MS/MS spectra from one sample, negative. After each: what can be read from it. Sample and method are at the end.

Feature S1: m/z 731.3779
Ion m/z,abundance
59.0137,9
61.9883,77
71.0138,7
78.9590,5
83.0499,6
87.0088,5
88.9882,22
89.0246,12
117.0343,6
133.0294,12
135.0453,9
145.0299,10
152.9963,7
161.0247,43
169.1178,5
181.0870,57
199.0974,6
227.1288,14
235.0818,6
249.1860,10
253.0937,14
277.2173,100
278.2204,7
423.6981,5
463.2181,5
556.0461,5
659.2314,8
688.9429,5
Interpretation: Low-mass fragments fit 89.0246 C3H5O3-, 87.0088 C3H3O3-, 71.0138 C3H3O2-, 59.0137 C2H3O2-. No formula scored well. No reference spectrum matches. Energy setting: 27.5.

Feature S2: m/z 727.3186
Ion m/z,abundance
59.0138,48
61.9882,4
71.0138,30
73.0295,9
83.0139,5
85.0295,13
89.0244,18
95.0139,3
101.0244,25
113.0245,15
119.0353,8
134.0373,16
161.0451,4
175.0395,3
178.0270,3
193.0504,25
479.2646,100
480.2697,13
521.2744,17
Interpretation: C35H51O16-; most likely C35H52O16 as [M-H]-. No structure assigned. Class: Prenol lipids. Energy setting: 27.5.
Peak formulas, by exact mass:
  59.0138 = C2H3O2-
  71.0138 = C3H3O2-
  73.0295 = C3H5O2-
  83.0139 = C4H3O2-
  85.0295 = C4H5O2-
  89.0244 = C3H5O3-
  101.0244 = C4H5O3-
  113.0245 = C5H5O3-
  119.0353 = C4H7O4-
  134.0373 = C8H6O2-•
  193.0504 = C10H9O4-
Ranked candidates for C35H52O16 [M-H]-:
  0.18 C=C1CC23CCC4C(C)(C(=O)OC5OC(COC(=O)CC(=O)O)C(O)C(O)C5O)CCCC4(C)C2CCC1(OC1OC(CO)C(O)C(O)C1O)C3
  0.82 something else

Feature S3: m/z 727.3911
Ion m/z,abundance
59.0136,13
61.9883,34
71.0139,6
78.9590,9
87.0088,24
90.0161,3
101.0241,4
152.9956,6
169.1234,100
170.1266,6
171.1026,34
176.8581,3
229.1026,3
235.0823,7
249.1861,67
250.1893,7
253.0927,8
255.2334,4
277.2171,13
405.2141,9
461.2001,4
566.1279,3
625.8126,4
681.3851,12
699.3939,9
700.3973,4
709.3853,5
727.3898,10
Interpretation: Low-mass fragments fit 171.1026 C9H15O3-, 169.1234 C10H17O2-, 87.0088 C3H3O3-, 71.0139 C3H3O2-, 59.0136 C2H3O2-. No formula scored well. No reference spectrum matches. Energy setting: 27.5.

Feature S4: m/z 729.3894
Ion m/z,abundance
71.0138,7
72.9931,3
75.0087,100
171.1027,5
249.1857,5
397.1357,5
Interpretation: Low-mass fragments fit 171.1027 C9H15O3-, 75.0087 C2H3O3-, 71.0138 C3H3O2-. No formula scored well. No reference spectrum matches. Energy setting: 27.5.

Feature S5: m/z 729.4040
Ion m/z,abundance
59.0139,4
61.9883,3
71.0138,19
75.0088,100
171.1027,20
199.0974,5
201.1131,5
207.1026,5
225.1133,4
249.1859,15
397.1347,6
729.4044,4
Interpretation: Low-mass fragments fit 171.1027 C9H15O3-, 75.0088 C2H3O3-, 71.0138 C3H3O2-. No formula scored well. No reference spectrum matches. Energy setting: 27.5.

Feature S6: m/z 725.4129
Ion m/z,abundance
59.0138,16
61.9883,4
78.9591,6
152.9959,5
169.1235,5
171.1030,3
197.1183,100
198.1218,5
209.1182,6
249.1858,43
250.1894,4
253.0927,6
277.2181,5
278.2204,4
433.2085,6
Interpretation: Best ion formula, uncertain: C38H61O13-. Energy setting: 27.5.
Peak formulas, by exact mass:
  59.0138 = C2H3O2-
  169.1235 = C10H17O2-
  197.1183 = C11H17O3-
  209.1182 = C12H17O3-
  249.1858 = C16H25O2-
  253.0927 = C9H17O8-
  277.2181 = C18H29O2-
  433.2085 = C20H33O10-

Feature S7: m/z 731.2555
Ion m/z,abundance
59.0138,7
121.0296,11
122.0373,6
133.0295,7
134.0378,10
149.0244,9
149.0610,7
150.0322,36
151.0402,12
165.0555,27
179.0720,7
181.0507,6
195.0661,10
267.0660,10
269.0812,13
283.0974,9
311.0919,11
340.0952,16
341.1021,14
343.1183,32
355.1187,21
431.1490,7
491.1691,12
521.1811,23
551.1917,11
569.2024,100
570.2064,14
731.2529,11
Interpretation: C36H43O16-; most likely C36H44O16 as [M-H]-. No structure assigned. Energy setting: 27.5.

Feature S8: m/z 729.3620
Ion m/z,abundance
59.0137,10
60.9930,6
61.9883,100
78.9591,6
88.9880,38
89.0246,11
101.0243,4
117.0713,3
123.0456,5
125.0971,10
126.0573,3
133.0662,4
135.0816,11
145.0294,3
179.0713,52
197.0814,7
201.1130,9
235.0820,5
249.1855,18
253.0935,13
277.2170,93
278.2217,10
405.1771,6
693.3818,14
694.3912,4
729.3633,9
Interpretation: Low-mass fragments fit 135.0816 C9H11O-, 125.0971 C8H13O-, 123.0456 C7H7O2-, 89.0246 C3H5O3-, 59.0137 C2H3O2-. No formula scored well. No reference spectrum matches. Energy setting: 27.5.

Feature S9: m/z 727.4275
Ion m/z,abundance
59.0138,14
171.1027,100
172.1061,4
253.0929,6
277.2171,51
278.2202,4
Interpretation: Low-mass fragments fit 171.1027 C9H15O3-, 59.0138 C2H3O2-. No formula scored well. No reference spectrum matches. Energy setting: 27.5.

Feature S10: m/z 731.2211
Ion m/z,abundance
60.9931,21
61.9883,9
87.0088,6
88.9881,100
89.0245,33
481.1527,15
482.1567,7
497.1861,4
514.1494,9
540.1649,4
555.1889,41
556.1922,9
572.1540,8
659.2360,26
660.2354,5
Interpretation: Neutral losses: C6H8O6 to 555.1889. Low-mass fragments fit 89.0245 C3H5O3-, 87.0088 C3H3O3-. Possible markers: 89.0245 (lactate). Candidate ion formulas, none certain: C36H35N4O13- 0.12. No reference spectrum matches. Energy setting: 27.5.

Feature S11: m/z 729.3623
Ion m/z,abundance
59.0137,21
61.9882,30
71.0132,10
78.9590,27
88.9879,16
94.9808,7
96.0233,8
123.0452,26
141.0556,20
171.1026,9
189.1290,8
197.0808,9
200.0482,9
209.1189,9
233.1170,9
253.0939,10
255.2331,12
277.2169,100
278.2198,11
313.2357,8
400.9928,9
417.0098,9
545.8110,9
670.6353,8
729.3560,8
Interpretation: Low-mass fragments fit 171.1026 C9H15O3-, 141.0556 C7H9O3-, 123.0452 C7H7O2-, 59.0137 C2H3O2-. No formula scored well. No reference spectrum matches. Energy setting: 27.5.

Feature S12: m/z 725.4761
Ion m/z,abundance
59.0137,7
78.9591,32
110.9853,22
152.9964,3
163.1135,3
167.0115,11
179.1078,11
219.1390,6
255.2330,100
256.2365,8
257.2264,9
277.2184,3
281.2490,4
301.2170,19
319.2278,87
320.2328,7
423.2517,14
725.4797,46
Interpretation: Probably PA 37:4;O, C40H71O9P, as [M-H]-. Energy setting: 27.5.
Peak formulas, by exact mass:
  59.0137 = C2H3O2-
  78.9591 = O3P-
  110.9853 = CH4O4P-
  167.0115 = C4H8O5P-
  179.1078 = C11H15O2-
  219.1390 = C14H19O2-
  255.2330 = C16H31O2-
  301.2170 = C20H29O2-
  319.2278 = C20H31O3-
  423.2517 = C20H40O7P-
  725.4797 = precursor

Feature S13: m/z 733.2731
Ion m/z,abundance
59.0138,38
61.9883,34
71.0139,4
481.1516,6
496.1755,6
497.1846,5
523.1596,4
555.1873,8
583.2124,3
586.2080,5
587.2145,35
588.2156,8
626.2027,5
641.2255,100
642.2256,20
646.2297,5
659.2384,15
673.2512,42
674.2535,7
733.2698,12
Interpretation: Low-mass fragments fit 59.0138 C2H3O2-. Candidate ion formulas, none certain: C37H41N4O12- 0.19. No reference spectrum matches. Energy setting: 27.5.

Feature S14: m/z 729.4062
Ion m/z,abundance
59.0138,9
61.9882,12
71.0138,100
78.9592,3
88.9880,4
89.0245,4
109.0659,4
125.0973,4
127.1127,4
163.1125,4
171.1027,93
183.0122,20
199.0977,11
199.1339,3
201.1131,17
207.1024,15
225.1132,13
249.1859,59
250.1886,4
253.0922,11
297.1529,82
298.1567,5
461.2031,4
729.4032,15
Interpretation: Best ion formula, uncertain: C37H61O14-. Energy setting: 27.5.
Peak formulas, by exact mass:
  59.0138 = C2H3O2-
  71.0138 = C3H3O2-
  88.9880 = C2HO4-
  109.0659 = C7H9O-
  171.1027 = C9H15O3-
  199.0977 = C10H15O4-
  201.1131 = C10H17O4-
  207.1024 = C12H15O3-
  225.1132 = C12H17O4-
  249.1859 = C16H25O2-
  729.4032 = precursor

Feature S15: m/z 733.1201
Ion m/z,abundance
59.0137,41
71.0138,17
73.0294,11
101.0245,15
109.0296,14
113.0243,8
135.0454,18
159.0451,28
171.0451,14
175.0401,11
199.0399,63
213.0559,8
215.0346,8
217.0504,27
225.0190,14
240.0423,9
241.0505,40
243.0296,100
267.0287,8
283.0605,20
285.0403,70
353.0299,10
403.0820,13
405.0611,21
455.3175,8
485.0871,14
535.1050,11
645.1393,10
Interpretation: Tentatively Phellinstatin, O=c1cc(O)cc(C2c3c(cc(C=Cc4cc(O)c(O)cc4-c4c(O)cc(C=Cc5ccc(O)c(O)c5)oc4=O)oc3=O)OC2c2ccc(O)c(O)c2)o1 or a related isomer (C39H26O15, [M-H]-). Class: Phenols. Energy setting: 27.5.
Peak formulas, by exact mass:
  59.0137 = C2H3O2-
  71.0138 = C3H3O2-
  73.0294 = C3H5O2-
  101.0245 = C4H5O3-
  109.0296 = C6H5O2-
  113.0243 = C5H5O3-
  135.0454 = C8H7O2-
  159.0451 = C10H7O2-
  171.0451 = C11H7O2-
  175.0401 = C10H7O3-
  199.0399 = C12H7O3-
  213.0559 = C13H9O3-
  215.0346 = C12H7O4-
  217.0504 = C12H9O4-
  241.0505 = C14H9O4-
  243.0296 = C13H7O5-
  285.0403 = C15H9O6-
  403.0820 = C23H15O7-
  535.1050 = C31H19O9-
Ranked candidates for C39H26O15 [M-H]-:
  0.35 Phellinstatin, O=c1cc(O)cc(C2c3c(cc(C=Cc4cc(O)c(O)cc4-c4c(O)cc(C=Cc5ccc(O)c(O)c5)oc4=O)oc3=O)OC2c2ccc(O)c(O)c2)o1
  0.65 something else

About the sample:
Study organism: Adiantum capillus-veneris
MS platform: Q Exactive
Title: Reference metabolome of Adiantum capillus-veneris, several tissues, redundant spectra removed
